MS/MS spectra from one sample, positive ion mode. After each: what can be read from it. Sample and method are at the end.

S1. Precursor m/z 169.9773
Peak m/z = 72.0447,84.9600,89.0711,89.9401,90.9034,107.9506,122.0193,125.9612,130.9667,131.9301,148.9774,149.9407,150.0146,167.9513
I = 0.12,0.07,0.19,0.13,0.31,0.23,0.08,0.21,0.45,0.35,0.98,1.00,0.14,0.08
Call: Reads as inorganic or metal-containing ion. tR 8 s.

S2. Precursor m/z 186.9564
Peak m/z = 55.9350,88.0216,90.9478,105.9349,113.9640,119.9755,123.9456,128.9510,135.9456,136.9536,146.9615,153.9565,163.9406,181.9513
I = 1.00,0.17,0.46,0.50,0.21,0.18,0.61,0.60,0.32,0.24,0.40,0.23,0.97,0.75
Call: Reads as inorganic or metal-containing ion. tR 8 s.

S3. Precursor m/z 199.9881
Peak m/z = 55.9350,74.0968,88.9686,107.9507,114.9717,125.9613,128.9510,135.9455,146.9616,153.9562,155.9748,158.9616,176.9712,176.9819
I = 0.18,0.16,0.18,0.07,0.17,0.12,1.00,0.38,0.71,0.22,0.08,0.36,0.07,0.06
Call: Reads as inorganic or metal-containing ion. tR 8 s.

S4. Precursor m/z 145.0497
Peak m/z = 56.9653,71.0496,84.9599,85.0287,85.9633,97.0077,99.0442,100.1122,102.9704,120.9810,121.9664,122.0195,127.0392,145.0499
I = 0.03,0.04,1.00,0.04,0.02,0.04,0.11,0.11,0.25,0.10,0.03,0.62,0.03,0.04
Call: Tentative composition C6H9O4+. Some main peaks are unassigned, so the spectrum may be mixed. tR 8 s.

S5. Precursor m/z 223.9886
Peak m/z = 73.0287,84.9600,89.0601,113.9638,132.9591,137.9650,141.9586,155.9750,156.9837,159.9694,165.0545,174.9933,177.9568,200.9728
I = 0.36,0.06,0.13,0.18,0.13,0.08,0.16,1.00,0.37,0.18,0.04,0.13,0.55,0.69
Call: Reads as inorganic or metal-containing ion. tR 8 s.

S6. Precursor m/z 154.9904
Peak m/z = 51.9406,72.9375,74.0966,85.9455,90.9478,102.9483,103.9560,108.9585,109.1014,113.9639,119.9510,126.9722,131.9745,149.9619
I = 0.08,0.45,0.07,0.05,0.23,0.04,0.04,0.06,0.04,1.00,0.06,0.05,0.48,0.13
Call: Reads as inorganic or metal-containing ion. tR 9 s.

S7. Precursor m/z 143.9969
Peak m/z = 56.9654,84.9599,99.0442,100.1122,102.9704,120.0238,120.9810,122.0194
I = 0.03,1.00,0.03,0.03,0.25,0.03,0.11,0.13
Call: Reads as inorganic or metal-containing ion. tR 9 s.

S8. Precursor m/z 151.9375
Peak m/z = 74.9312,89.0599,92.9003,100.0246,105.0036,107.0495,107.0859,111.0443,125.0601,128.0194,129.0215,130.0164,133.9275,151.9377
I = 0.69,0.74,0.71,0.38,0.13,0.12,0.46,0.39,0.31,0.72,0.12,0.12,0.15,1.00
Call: Precursor loses H2O to 133.9275. tR 11 s.

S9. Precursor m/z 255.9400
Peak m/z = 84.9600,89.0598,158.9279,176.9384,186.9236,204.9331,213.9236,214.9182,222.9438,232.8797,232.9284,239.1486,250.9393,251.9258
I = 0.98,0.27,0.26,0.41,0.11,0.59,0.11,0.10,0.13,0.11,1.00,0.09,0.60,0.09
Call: Reads as inorganic or metal-containing ion. tR 11 s.

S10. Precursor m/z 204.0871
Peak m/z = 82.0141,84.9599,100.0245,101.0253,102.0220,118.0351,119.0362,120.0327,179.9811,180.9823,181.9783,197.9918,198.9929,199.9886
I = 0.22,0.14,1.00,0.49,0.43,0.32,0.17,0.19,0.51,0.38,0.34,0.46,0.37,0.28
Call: Ion formula C8H14NO5+; adduct and structure open. This scan alone may not settle the call. Some main peaks are unassigned, so the spectrum may be mixed. tR 13 s.

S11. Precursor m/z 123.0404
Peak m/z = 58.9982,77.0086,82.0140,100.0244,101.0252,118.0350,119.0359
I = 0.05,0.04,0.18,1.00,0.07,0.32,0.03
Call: Probably not a sample metabolite as such: magnesium adduct ion, MgC4H7N2O+. tR 13 s.

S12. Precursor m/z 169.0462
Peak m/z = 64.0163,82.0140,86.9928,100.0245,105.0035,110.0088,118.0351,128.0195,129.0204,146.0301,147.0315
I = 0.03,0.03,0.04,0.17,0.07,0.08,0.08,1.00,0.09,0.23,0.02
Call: Probably not a sample metabolite as such: magnesium adduct ion, MgC5H9N2O3+. tR 15 s.

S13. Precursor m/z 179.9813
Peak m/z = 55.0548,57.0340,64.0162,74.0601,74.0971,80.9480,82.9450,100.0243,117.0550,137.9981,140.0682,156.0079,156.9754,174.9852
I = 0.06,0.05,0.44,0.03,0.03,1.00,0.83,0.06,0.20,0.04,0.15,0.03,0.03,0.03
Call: No confident match or formula. tR 15 s.

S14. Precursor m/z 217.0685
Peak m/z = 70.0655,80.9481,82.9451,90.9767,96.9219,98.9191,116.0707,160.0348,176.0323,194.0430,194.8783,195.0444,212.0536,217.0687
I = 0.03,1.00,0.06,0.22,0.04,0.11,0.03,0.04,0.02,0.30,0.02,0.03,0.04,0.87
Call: Ion formula C7H14NaO6+; adduct and structure open. This scan alone may not settle the call. Some main peaks are unassigned, so the spectrum may be mixed. tR 16 s.

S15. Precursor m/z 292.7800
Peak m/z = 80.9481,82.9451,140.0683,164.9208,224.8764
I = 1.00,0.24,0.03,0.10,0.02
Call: Reads as inorganic or metal-containing ion. tR 16 s.

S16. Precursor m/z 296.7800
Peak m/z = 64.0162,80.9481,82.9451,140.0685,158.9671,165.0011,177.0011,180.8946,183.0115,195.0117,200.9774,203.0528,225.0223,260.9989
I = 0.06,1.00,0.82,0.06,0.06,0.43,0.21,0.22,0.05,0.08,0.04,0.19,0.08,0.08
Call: Reads as inorganic or metal-containing ion. This scan alone may not settle the call. tR 17 s.

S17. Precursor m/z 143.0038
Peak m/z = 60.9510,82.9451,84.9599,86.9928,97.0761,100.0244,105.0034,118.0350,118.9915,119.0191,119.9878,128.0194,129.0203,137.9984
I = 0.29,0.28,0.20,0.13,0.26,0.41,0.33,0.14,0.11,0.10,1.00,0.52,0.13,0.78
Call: Probably not a sample metabolite as such: calcium adduct ion, CaC7H5N+. tR 17 s.

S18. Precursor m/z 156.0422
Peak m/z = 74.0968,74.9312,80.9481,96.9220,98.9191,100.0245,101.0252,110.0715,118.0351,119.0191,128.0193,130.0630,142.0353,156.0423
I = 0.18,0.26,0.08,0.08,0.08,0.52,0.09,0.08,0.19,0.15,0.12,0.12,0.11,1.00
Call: Tentative composition C3H11NO4P+. This scan alone may not settle the call. Some main peaks are unassigned, so the spectrum may be mixed. tR 18 s.

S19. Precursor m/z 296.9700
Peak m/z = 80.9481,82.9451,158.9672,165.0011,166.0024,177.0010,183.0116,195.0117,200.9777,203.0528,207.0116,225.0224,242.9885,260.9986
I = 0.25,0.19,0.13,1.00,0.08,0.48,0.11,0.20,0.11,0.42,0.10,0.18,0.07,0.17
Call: Probably not a sample metabolite as such: calcium adduct ion, CaC5H9N2O8S+. tR 19 s.

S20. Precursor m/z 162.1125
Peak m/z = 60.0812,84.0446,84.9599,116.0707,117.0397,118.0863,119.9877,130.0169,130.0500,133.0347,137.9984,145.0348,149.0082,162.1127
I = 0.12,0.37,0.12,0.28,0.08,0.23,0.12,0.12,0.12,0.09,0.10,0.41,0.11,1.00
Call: Tentative composition C7H16NO3+. tR 19 s.

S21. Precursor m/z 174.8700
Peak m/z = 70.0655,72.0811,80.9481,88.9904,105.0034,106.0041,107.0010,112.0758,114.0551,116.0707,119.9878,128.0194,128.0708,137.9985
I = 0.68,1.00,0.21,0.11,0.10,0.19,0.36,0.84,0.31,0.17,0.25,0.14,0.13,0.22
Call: Reads as inorganic or metal-containing ion. This scan alone may not settle the call. tR 20 s.

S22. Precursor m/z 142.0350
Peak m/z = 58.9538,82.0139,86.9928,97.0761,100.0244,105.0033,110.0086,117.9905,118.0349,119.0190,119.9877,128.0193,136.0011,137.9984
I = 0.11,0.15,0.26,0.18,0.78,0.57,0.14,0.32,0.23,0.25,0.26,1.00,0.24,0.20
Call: Probably not a sample metabolite as such: magnesium adduct ion, MgC4H8NO3+. tR 20 s.

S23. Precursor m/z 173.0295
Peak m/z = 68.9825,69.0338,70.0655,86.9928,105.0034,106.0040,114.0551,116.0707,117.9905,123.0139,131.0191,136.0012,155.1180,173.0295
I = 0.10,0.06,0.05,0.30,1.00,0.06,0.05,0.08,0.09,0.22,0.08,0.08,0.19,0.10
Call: Formula candidates: C4H5N4O4+ 0.30. tR 20 s.

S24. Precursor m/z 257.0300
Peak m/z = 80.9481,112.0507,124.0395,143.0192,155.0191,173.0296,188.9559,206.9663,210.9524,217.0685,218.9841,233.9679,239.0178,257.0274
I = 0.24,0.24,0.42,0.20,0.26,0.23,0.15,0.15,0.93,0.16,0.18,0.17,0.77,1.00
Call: Unassigned. tR 20 s.

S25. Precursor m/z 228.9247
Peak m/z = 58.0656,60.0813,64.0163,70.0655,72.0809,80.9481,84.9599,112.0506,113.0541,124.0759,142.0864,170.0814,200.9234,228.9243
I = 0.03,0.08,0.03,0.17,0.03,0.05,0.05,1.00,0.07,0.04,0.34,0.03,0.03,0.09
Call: Reads as inorganic or metal-containing ion. This scan alone may not settle the call. tR 20 s.

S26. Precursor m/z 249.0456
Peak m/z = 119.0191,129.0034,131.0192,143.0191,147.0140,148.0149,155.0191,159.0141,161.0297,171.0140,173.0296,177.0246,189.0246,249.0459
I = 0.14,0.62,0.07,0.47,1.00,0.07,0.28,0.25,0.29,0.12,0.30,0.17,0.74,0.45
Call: Formula candidates: C6H9N4O7+ 0.15. Precursor loses C2H4O2 to 189.0246. tR 20 s.

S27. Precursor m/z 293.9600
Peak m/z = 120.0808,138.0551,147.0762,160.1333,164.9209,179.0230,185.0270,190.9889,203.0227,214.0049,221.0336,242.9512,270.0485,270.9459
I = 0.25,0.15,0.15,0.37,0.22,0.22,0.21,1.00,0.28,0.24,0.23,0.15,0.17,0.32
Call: Reads as inorganic or metal-containing ion. This scan alone may not settle the call. tR 22 s.

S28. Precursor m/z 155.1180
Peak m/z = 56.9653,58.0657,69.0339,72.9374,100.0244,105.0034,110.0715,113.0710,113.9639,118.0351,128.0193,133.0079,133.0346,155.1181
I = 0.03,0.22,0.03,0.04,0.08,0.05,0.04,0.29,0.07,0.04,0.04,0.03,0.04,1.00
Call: Ion C8H15N2O+, likely [M+H]+ of C8H14N2O; structure open. tR 24 s.
Annotated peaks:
155.1181 = C8H15N2O+ precursor
113.0710 = C5H9N2O+
69.0339 = C4H5O+
58.0657 = C3H8N+

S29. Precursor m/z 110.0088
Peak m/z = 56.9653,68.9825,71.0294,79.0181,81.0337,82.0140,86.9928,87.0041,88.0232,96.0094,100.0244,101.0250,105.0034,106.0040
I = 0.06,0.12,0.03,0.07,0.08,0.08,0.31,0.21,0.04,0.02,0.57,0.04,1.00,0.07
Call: Probably not a sample metabolite as such: magnesium adduct ion, MgC3H4NO2+. tR 24 s.

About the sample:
Source given for the study: environmental samples
Acquired on: Q Exactive
Preparation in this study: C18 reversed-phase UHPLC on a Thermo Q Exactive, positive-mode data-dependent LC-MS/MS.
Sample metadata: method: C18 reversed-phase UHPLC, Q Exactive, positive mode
Dataset: EMP 500 Metabolomics
